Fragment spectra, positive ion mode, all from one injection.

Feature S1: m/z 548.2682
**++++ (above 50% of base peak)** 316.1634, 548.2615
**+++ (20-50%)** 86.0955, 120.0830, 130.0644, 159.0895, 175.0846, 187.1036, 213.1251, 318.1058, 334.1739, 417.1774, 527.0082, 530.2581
Mass differences fit H2O to 530.2581. By mass alone: 86.0955 C5H12N+. Observed at 3.0 min.

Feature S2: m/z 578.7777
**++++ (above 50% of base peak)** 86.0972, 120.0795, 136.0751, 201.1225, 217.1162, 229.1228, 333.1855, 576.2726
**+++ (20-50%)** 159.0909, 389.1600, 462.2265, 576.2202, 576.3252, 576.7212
By mass alone: 86.0972 C5H12N+. Observed at 3.1 min.

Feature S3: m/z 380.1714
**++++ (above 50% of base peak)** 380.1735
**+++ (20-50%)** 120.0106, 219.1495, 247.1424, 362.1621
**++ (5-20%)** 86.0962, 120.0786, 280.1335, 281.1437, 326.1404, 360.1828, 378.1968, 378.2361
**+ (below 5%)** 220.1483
Mass differences fit H2O to 362.1621, 3 H2O to 326.1404. By mass alone: 86.0962 C5H12N+. Observed at 3.2 min.

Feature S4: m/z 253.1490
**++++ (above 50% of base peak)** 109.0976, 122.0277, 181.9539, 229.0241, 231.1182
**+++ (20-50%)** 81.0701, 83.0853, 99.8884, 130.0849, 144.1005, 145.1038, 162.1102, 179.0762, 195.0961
By mass alone: 83.0853 C6H11+, 81.0701 C6H9+. Observed at 3.4 min.

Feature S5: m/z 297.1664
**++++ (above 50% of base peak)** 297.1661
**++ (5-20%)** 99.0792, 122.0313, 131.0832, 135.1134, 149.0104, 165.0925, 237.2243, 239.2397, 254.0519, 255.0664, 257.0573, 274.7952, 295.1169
Ion formula probably C14H26NaO5+. Another ion of the same compound would help confirm this. Observed at 3.5 min.

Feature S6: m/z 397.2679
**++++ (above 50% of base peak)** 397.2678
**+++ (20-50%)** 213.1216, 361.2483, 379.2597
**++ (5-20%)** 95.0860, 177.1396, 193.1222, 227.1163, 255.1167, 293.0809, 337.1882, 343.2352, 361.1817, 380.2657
Mass differences fit 2 H2O to 361.2483, 3 H2O to 343.2352. Ranked ion formulas (unconfirmed): C21H37N2O5+ (57% of fragment height). The first would be C21H36N2O5 as [M+H]+. Under C21H37N2O5+: main product ions: 379.2597 C21H35N2O4+, 361.2483 C21H33N2O3+, 343.2352 C21H31N2O2+, 213.1216 C10H17N2O3+, 193.1222 C12H17O2+, 95.0860 C7H11+. Observed at 3.6 min.

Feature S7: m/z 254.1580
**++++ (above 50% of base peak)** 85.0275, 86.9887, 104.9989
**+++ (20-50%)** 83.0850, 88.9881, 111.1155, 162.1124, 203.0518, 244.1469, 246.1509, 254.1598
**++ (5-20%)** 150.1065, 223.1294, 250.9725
By mass alone: 111.1155 C8H15+, 83.0850 C6H11+. Observed at 3.8 min.

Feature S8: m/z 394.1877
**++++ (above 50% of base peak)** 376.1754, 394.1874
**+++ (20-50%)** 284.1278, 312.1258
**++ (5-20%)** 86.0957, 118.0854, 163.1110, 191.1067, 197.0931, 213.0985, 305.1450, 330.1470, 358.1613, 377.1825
Mass differences fit H2O to 376.1754, C8H13NO5 to 191.1067. By mass alone: 118.0854 C5H12NO2+, 86.0957 C5H12N+. Observed at 3.8 min.

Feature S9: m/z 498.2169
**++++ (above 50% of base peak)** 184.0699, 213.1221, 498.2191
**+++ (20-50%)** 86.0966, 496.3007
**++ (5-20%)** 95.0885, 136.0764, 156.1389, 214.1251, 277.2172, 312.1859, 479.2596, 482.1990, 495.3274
By mass alone: 156.1389 C9H18NO+, 86.0966 C5H12N+. Observed at 4.0 min.

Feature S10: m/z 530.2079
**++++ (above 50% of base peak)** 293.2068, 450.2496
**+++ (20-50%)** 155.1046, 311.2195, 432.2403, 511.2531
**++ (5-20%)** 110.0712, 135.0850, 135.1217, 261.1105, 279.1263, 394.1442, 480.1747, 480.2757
Mass differences fit SO3 to 450.2496. Observed at 4.1 min.

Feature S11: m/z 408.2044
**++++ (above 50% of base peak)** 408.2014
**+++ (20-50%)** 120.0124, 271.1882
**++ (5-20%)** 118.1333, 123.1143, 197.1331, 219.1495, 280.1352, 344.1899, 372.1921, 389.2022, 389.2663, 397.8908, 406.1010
Mass differences fit CH2O2 + H2O to 344.1899. By mass alone: 118.1333 C5H16N3+. Observed at 4.4 min.

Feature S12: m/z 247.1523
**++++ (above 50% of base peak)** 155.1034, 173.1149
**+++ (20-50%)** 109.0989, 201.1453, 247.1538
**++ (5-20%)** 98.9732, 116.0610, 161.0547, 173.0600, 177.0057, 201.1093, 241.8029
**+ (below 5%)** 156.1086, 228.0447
Mass differences fit CH2O2 to 201.1453, C2H6O to 201.1093. Observed at 4.5 min.

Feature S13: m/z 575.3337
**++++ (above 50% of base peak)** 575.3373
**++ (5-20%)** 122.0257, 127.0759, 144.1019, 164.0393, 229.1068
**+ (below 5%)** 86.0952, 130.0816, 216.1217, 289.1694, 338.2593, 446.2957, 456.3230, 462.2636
By mass alone: 86.0952 C5H12N+. Observed at 4.6 min.

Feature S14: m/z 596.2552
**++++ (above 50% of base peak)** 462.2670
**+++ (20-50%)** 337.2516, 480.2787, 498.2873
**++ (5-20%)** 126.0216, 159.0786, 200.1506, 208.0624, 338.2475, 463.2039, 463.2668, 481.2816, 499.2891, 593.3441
Tentatively 3-Sulfocholyltaurine, CC(CCC(=O)NCCS(=O)(=O)O)C1CCC2C3C(O)CC4CC(OS(=O)(=O)O)CCC4(C)C3CC(O)C12C or a related isomer (C26H45NO10S2, [M+H]+). Likely class: Steroids and steroid derivatives. Observed at 4.8 min.
Possible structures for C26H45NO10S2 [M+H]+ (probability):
- 3-Sulfocholyltaurine, CC(CCC(=O)NCCS(=O)(=O)O)C1CCC2C3C(O)CC4CC(OS(=O)(=O)O)CCC4(C)C3CC(O)C12C, p=0.32
- CC(CCC(=O)NCCS(=O)(=O)O)C1CCC2C3C(OS(=O)(=O)O)CC4CC(O)CCC4(C)C3CC(O)C12C, p=0.07
- CC(CCC(=O)NCCS(=O)(=O)O)C1CCC2C3C(OS(=O)(=O)O)C(O)C4CC(O)CCC4(C)C3CCC12C, p=0.03
- not listed, p=0.58
Peak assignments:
- 126.0216 C2H8NO3S+
- 159.0786 C11H11O+
- 208.0624 C7H14NO4S+
- 463.2668 C23H43O7S+ (loss of C3H3NO3S)
- 498.2873 C26H44NO6S+ (loss of H2O4S)

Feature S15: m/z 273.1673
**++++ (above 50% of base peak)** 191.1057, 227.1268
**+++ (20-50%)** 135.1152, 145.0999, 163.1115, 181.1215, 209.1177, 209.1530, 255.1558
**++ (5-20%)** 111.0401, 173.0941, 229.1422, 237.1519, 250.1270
Ion C14H25O5+, likely [M+H]+ of C14H24O5; structure open. A better scan would help confirm this. Observed at 4.9 min.
Peak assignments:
- 135.1152 C10H15+ (loss of C4H10O5)
- 145.0999 C11H13+ (loss of C3H12O5)
- 163.1115 C11H15O+ (loss of C3H10O4)
- 173.0941 C12H13O+ (loss of C2H12O4)
- 181.1215 C11H17O2+ (loss of C3H8O3)
- 191.1057 C12H15O2+ (loss of C2H10O3)
- 209.1177 C12H17O3+ (loss of C2H8O2)
- 209.1530 C13H21O2+ (loss of CH2O2 + H2O)
- 227.1268 C12H19O4+ (loss of C2H6O)
- 229.1422 C12H21O4+ (loss of C2H4O)
- 255.1558 C14H23O4+ (loss of H2O)

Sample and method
Species: Mus musculus
Acquired on: maXis
Preparation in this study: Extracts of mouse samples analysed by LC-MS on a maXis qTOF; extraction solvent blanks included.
Run details: genotype: wild type; model: MUP-uPA
Title: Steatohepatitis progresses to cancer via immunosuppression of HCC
Keywords: HCC, NAFLD, NASH
MassIVE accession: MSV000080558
